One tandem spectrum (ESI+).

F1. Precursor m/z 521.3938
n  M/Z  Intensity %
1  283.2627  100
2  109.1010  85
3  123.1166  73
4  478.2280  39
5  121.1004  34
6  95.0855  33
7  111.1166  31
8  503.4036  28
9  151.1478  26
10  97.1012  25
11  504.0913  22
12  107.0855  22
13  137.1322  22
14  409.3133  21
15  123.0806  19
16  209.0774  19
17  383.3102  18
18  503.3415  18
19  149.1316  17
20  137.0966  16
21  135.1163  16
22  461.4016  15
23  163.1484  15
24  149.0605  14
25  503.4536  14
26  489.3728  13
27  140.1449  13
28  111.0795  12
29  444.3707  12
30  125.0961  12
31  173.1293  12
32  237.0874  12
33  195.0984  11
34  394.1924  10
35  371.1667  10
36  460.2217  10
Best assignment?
Small ions: 163.1484 C12H19+, 151.1478 C11H19+, 137.1322 C10H17+, 137.0966 C9H13O+, 135.1163 C10H15+, 123.1166 C9H15+, 111.1166 C8H15+, 109.1010 C8H13+, 107.0855 C8H11+, 97.1012 C7H13+, 95.0855 C7H11+. tR 26.3 min.

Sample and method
Species: Homo sapiens
Instrument: LTQ Orbitrap Velos
Run details: treatment: icMERS-CoV infection; time: 48 h; material: primary lung fibroblasts; method: lipidomics LC-MS/MS, HSST3 column, positive mode
Dataset: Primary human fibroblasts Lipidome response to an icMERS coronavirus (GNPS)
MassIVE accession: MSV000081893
